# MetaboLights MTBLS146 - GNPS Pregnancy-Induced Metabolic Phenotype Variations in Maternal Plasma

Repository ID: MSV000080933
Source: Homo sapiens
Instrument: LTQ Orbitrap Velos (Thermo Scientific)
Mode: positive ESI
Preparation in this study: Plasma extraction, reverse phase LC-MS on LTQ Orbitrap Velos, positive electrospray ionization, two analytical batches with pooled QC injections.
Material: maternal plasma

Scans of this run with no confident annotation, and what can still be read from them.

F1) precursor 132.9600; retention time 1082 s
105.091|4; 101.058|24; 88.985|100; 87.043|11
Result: Reads as inorganic or metal-containing ion. A better scan would help confirm this.

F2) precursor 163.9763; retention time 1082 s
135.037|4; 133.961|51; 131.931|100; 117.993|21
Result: Reads as inorganic or metal-containing ion. A better scan would help confirm this.

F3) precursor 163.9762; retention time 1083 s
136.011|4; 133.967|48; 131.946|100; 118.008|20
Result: Reads as inorganic or metal-containing ion.

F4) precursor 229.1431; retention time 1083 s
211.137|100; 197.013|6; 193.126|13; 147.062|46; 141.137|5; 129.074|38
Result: Composition C12H21O4+; not identified further. A better scan would help confirm this. Some main peaks are unassigned, so the spectrum may be mixed.

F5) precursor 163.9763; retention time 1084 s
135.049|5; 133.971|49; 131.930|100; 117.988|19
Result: Reads as inorganic or metal-containing ion. A better scan would help confirm this.

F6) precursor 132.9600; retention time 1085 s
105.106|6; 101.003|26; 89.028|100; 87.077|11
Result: Reads as inorganic or metal-containing ion. A better scan would help confirm this.

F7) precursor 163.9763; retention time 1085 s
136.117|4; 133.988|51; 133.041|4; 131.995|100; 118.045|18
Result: Reads as inorganic or metal-containing ion. A better scan would help confirm this.

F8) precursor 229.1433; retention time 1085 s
211.132|100 (C12H19O3+ (loss of H2O)); 196.988|7; 193.176|11; 147.078|45; 141.133|5; 129.054|37 (C6H9O3+ (loss of C6H12O)); 111.064|8; 83.110|6
Result: Best ion formula, uncertain: C12H21O4+. A better scan would help confirm this.

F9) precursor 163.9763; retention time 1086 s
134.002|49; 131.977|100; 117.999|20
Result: Reads as inorganic or metal-containing ion. A better scan would help confirm this.

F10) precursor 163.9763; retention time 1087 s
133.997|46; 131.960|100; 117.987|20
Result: Reads as inorganic or metal-containing ion. A better scan would help confirm this.

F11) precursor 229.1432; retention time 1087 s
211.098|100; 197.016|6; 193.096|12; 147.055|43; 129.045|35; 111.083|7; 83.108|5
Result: Composition C12H21O4+; not identified further. A better scan would help confirm this. Some main peaks are unassigned, so the spectrum may be mixed.

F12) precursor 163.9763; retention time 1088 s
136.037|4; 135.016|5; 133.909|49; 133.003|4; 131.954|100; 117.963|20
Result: Reads as inorganic or metal-containing ion. A better scan would help confirm this.

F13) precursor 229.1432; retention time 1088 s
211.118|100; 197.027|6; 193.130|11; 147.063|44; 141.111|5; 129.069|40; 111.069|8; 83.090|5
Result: Composition C12H21O4+; not identified further. A better scan would help confirm this. Some main peaks are unassigned, so the spectrum may be mixed.

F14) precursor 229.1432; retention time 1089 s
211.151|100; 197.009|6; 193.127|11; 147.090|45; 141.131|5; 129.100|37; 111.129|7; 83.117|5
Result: Best ion formula, uncertain: C12H21O4+. A better scan would help confirm this. Some main peaks are unassigned, so the spectrum may be mixed.

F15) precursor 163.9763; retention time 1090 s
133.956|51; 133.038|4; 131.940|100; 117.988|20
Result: Reads as inorganic or metal-containing ion. A better scan would help confirm this.

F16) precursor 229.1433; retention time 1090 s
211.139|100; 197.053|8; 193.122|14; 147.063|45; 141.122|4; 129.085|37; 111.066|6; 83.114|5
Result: Best ion formula, uncertain: C12H21O4+. A better scan would help confirm this. Some main peaks are unassigned, so the spectrum may be mixed.
